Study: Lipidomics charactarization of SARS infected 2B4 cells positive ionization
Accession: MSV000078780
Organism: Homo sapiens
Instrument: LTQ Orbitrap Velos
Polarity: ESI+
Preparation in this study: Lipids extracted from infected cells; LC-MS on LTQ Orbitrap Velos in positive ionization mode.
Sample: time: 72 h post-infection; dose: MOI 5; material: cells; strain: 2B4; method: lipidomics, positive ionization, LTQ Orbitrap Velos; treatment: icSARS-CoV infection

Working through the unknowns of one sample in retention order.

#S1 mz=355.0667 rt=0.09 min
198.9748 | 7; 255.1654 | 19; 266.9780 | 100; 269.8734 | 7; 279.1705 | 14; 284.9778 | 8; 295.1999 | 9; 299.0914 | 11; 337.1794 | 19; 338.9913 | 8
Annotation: Likely siloxane background ion. A better scan would help confirm this.

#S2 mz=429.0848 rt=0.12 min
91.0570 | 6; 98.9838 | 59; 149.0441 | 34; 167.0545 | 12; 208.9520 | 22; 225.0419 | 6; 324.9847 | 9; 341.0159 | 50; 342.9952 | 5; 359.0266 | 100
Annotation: Likely siloxane background ion.

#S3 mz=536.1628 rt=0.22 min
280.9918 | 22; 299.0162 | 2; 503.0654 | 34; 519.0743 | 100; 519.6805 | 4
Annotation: Likely siloxane background ion. A better scan would help confirm this.

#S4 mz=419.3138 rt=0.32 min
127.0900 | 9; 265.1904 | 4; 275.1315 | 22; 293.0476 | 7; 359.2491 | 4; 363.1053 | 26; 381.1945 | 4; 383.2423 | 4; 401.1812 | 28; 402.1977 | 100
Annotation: Ion formula probably C26H43O4+. A better scan would help confirm this. Much of the strong signal is not assigned to this ion.

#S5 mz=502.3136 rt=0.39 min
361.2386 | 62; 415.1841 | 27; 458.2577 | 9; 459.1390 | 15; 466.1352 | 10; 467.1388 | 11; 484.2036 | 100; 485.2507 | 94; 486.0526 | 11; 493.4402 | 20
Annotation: Ion formula probably C29H44NO6+. A better scan would help confirm this. Much of the strong signal is not assigned to this ion.

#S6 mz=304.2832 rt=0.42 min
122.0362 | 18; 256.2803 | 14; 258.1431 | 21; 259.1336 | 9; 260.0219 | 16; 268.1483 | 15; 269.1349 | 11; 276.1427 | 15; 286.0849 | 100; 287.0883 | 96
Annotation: The ion is C17H38NO3+. A better scan would help confirm this. Much of the strong signal is not assigned to this ion.

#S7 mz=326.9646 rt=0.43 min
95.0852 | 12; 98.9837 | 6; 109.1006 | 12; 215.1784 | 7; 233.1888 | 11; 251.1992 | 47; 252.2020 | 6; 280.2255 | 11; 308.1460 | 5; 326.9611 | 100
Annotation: Small ions: 109.1006 C8H13+, 95.0852 C7H11+. No formula scored well. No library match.

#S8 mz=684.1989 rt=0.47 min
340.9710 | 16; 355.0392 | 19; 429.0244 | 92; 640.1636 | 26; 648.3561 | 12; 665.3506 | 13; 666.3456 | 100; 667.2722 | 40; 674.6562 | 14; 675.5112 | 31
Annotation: Likely siloxane background ion. A better scan would help confirm this.

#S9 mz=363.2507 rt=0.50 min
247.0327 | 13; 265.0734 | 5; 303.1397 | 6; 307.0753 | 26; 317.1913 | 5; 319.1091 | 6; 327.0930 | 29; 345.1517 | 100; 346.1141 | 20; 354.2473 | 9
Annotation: Ion formula probably C22H35O4+. Much of the strong signal is not assigned to this ion.

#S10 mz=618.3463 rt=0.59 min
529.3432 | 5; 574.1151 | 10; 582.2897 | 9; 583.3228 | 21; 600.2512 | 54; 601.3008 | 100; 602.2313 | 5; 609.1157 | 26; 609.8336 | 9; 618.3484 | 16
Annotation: The ion is C30H52NO12+. A better scan would help confirm this. Much of the strong signal is not assigned to this ion.

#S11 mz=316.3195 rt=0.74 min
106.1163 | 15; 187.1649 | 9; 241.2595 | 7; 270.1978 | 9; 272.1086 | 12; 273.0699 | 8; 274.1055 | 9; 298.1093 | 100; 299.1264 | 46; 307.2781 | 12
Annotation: Ion formula probably C19H42NO2+. Much of the strong signal is not assigned to this ion.

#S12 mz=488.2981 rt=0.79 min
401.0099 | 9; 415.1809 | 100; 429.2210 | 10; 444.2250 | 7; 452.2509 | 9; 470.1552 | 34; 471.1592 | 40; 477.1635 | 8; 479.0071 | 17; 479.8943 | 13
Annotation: Ion formula probably C28H42NO6+. A better scan would help confirm this. Much of the strong signal is not assigned to this ion.

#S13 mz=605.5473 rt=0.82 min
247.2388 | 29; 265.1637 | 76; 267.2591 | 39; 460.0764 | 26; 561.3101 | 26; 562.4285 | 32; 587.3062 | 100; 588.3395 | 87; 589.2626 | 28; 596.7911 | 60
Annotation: The ion is C39H73O4+. A better scan would help confirm this. Much of the strong signal is not assigned to this ion.

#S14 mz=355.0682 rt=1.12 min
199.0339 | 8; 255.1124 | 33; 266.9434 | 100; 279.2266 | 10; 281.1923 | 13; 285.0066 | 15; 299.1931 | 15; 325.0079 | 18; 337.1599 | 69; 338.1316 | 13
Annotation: Likely siloxane background ion. A better scan would help confirm this.

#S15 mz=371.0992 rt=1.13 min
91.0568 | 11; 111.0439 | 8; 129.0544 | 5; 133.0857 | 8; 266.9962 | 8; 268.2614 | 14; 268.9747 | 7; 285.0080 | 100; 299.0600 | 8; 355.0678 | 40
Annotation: Small ions: 133.0857 C6H13O3+, 111.0439 C6H7O2+. No formula scored well. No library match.

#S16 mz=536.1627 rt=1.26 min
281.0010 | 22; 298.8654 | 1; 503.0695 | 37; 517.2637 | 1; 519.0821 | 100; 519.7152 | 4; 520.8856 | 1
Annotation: Likely siloxane background ion. A better scan would help confirm this.

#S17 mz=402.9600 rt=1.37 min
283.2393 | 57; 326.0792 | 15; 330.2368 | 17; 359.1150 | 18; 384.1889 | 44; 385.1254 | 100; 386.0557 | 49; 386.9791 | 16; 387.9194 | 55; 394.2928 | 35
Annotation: Likely inorganic or metal-containing ion. A better scan would help confirm this.

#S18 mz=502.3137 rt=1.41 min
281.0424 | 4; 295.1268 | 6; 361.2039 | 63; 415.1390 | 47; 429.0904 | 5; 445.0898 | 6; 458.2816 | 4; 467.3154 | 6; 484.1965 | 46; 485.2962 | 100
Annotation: Ion formula probably C29H44NO6+. A better scan would help confirm this. Much of the strong signal is not assigned to this ion.

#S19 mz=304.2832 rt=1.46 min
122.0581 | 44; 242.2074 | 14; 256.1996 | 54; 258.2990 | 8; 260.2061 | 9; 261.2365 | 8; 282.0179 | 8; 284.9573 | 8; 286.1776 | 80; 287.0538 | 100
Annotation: The ion is C17H38NO3+. A better scan would help confirm this. Much of the strong signal is not assigned to this ion.

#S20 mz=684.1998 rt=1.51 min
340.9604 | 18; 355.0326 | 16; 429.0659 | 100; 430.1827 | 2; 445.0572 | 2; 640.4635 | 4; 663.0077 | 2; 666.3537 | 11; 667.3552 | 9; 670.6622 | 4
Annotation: Likely siloxane background ion. A better scan would help confirm this.

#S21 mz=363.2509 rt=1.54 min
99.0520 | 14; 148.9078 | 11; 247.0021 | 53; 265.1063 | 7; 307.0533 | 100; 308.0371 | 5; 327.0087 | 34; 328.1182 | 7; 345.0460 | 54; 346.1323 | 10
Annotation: Ion formula probably C22H35O4+. A better scan would help confirm this. Much of the strong signal is not assigned to this ion.

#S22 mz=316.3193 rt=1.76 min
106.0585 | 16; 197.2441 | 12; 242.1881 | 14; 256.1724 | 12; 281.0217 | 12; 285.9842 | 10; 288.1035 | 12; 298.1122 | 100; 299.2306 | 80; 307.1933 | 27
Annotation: Ion formula probably C19H42NO2+. Much of the strong signal is not assigned to this ion.

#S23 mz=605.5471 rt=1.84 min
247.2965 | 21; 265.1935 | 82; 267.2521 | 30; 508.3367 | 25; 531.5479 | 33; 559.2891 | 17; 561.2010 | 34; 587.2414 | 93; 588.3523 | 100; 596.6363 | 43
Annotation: The ion is C39H73O4+. A better scan would help confirm this.

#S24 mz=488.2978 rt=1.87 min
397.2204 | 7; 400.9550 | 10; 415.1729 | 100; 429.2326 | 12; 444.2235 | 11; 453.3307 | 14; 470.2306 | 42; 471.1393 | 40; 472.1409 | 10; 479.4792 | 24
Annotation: Ion formula probably C28H42NO6+. A better scan would help confirm this. Much of the strong signal is not assigned to this ion.

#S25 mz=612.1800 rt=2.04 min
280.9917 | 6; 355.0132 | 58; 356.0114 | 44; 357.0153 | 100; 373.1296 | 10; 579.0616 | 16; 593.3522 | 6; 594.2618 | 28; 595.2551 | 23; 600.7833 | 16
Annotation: Likely siloxane background ion. A better scan would help confirm this.

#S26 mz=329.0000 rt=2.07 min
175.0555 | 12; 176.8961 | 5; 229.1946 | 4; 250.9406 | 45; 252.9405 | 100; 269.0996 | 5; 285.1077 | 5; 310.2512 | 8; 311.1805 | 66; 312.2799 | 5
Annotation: Likely inorganic or metal-containing ion. A better scan would help confirm this.

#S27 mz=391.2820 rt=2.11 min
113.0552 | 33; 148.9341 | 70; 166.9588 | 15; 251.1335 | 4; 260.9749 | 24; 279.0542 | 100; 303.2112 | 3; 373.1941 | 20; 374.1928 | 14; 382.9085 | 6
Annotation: Ion formula probably C24H39O4+. A better scan would help confirm this. Much of the strong signal is not assigned to this ion.

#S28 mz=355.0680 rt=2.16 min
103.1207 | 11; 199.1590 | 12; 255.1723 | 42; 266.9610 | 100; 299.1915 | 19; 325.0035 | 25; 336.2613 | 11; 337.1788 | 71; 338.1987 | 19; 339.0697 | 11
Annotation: Likely siloxane background ion. A better scan would help confirm this.

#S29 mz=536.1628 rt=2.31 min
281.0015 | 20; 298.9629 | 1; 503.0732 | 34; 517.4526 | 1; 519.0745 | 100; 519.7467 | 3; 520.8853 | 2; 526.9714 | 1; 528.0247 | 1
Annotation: Likely siloxane background ion. A better scan would help confirm this.

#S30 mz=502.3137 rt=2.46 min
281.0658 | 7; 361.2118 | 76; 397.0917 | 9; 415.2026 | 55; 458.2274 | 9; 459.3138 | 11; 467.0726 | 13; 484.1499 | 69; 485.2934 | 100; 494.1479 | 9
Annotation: Ion formula probably C29H44NO6+. A better scan would help confirm this.

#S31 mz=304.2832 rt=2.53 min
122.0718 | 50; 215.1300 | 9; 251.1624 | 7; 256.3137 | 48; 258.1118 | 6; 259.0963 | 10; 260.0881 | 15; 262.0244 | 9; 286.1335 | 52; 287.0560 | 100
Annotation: The ion is C17H38NO3+. A better scan would help confirm this. Much of the strong signal is not assigned to this ion.

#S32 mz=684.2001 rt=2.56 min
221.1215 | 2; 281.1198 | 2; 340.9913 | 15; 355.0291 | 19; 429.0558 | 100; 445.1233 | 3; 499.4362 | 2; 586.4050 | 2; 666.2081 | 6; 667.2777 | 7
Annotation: Likely siloxane background ion. A better scan would help confirm this.

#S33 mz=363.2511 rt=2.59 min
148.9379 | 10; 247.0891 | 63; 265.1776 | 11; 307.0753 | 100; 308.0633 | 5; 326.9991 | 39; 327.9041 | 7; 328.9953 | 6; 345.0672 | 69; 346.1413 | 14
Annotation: Ion formula probably C22H35O4+. A better scan would help confirm this. Much of the strong signal is not assigned to this ion.

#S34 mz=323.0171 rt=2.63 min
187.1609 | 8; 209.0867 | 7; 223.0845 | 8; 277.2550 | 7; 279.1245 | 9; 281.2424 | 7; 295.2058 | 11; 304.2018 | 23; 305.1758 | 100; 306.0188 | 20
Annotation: Ion formula probably C9H13N2O7P2+. A better scan would help confirm this. Much of the strong signal is not assigned to this ion.
